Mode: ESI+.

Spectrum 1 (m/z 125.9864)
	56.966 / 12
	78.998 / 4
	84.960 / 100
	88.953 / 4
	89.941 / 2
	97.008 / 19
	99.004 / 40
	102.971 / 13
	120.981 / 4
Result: Likely inorganic or metal-containing ion. Confidence 0.80. tR 160 s.

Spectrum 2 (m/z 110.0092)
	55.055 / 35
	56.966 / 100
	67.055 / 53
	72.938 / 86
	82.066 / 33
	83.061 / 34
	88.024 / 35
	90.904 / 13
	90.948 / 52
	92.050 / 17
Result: Formula: undetermined. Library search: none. tR 160 s.

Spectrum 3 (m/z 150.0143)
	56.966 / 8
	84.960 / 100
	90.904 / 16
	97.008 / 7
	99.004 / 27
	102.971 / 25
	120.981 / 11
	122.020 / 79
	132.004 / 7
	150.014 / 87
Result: Likely inorganic or metal-containing ion. Confidence 0.80. tR 160 s.

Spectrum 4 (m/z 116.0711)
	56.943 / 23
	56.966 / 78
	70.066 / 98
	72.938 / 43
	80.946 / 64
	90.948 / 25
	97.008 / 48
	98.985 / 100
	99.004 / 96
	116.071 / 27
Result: C5H10NO2+; most likely C5H9NO2 as [M+H]+. No structure assigned. Much of the strong signal is not assigned to this ion. tR 161 s.

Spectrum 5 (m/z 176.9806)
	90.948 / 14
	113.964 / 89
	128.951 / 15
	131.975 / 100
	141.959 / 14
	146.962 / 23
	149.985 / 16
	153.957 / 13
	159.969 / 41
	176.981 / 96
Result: Likely inorganic or metal-containing ion. Confidence 0.80. tR 162 s.

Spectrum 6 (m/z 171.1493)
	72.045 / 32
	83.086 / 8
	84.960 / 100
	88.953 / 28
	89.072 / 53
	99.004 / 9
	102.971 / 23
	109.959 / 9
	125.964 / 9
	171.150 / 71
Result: Ion formula probably C9H19N2O+. tR 162 s.

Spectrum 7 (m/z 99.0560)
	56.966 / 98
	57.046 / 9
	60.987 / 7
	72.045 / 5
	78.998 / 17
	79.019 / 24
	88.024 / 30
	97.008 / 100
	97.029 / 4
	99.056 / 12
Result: Ion formula probably C4H7N2O+. The call may need more than this one scan. Much of the strong signal is not assigned to this ion. tR 162 s.

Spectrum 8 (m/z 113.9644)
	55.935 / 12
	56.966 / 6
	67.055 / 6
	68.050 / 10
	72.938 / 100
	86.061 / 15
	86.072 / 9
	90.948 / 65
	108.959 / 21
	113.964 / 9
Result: Reads as iron adduct ion (FeC2H4NO+). Confidence 0.97. tR 163 s.

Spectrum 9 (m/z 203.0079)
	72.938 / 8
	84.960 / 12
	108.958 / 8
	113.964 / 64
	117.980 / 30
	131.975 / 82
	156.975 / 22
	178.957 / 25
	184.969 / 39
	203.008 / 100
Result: Likely inorganic or metal-containing ion. Confidence 0.80. tR 163 s.

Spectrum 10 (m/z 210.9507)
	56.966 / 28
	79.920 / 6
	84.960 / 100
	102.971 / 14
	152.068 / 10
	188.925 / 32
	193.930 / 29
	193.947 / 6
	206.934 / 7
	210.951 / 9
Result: Likely inorganic or metal-containing ion. Confidence 0.80. tR 164 s.

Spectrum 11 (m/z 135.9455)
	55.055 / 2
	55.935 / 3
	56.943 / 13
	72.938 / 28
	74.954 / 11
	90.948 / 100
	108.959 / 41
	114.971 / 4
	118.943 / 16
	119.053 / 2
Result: Likely inorganic or metal-containing ion. Confidence 0.80. tR 164 s.

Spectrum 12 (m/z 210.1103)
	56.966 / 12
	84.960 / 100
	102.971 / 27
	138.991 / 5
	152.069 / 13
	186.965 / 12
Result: Ion formula C9H17NNaO3+; adduct and structure open. Another ion of the same compound would help confirm this. Much of the strong signal is not assigned to this ion. tR 164 s.

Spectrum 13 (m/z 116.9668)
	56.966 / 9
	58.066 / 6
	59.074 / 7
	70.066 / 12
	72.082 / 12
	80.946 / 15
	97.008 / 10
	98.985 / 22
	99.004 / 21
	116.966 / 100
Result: Neutral losses: 2 H2O to 80.946. Formula: undetermined. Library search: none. tR 166 s.

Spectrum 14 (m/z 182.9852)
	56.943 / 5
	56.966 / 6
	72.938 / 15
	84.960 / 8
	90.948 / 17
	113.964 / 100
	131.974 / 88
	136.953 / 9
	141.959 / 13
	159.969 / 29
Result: Likely inorganic or metal-containing ion. Confidence 0.80. tR 166 s.

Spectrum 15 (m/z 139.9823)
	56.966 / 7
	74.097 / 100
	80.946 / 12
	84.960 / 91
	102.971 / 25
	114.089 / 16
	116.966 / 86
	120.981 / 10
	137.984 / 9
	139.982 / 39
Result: Likely inorganic or metal-containing ion. Confidence 0.80. tR 166 s.

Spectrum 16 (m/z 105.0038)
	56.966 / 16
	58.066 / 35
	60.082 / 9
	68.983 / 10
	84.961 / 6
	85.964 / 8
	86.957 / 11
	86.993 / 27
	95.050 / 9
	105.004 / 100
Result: Neutral losses: H2O to 86.993, 2 H2O to 68.983. Formula: undetermined. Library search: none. tR 167 s.

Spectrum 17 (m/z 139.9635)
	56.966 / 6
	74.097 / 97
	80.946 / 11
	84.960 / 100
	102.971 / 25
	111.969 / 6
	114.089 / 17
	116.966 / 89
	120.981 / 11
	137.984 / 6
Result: Likely inorganic or metal-containing ion. Confidence 0.80. tR 167 s.

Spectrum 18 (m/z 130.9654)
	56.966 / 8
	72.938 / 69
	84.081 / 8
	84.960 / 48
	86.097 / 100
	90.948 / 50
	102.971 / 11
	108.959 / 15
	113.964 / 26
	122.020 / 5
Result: Likely inorganic or metal-containing ion. Confidence 0.80. tR 167 s.

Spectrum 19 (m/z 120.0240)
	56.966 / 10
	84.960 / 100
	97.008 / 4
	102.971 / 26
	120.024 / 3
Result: Likely inorganic or metal-containing ion. Confidence 0.80. tR 169 s.

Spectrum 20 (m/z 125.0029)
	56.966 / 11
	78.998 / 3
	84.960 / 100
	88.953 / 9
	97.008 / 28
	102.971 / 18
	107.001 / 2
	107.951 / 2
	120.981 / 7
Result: Likely inorganic or metal-containing ion. Confidence 0.80. tR 170 s.

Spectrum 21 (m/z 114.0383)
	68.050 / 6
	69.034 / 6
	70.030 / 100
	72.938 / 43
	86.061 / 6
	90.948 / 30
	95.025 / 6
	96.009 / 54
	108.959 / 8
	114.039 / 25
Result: Tentatively Uracil, O=c1cc[nH]c(=O)[nH]1 (C4H4N2O2, [M+H]+). The selected precursor is its M+1 isotope peak. Confidence 0.54. tR 170 s.

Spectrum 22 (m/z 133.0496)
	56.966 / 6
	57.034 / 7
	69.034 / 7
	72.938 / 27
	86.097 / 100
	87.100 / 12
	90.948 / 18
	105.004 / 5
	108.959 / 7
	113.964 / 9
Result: By mass alone: 57.034 C3H5O+. Formula: undetermined. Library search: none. tR 171 s.

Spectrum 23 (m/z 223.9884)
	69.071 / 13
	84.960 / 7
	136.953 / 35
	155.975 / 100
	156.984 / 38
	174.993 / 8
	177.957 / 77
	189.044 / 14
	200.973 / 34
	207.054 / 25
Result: Likely inorganic or metal-containing ion. Confidence 0.80. tR 174 s.

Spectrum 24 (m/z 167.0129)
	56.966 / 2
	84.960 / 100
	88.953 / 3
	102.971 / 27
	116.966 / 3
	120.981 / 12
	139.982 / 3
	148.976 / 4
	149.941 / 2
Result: Likely inorganic or metal-containing ion. Confidence 0.80. tR 175 s.

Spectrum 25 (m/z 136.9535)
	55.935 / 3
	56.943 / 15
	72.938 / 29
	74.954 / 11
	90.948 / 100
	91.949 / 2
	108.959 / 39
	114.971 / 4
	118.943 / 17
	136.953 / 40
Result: Likely inorganic or metal-containing ion. Confidence 0.80. tR 175 s.

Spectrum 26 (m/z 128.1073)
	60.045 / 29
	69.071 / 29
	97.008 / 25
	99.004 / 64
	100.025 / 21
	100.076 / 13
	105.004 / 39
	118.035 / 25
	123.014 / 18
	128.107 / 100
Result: Ion formula probably C7H14NO+. Much of the strong signal is not assigned to this ion. tR 175 s.

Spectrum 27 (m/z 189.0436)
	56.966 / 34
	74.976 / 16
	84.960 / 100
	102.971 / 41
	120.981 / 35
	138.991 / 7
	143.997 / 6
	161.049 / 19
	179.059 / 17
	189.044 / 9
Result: Reads as calcium adduct ion (CaC6H13O4+). Confidence 0.85. tR 176 s.

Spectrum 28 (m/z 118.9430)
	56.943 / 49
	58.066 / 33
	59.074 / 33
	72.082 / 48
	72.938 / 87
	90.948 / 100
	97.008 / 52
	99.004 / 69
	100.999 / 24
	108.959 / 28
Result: Reads as iron adduct ion (FeCH3O3+). Confidence 0.97. tR 176 s.

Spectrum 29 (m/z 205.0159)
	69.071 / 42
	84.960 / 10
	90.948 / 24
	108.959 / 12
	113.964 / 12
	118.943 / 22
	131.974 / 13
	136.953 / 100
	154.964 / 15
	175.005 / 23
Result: Likely inorganic or metal-containing ion. Confidence 0.80. tR 177 s.

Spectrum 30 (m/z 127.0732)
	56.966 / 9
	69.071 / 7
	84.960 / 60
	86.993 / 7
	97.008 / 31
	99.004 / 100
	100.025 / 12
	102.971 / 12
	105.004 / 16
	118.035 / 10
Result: Formula: undetermined. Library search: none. tR 177 s.

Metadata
Sample origin: Equus caballus
Method: dd-MS2 acquisition
Material: blood plasma
Health: equine metabolic syndrome (EMS treated group)
Dataset: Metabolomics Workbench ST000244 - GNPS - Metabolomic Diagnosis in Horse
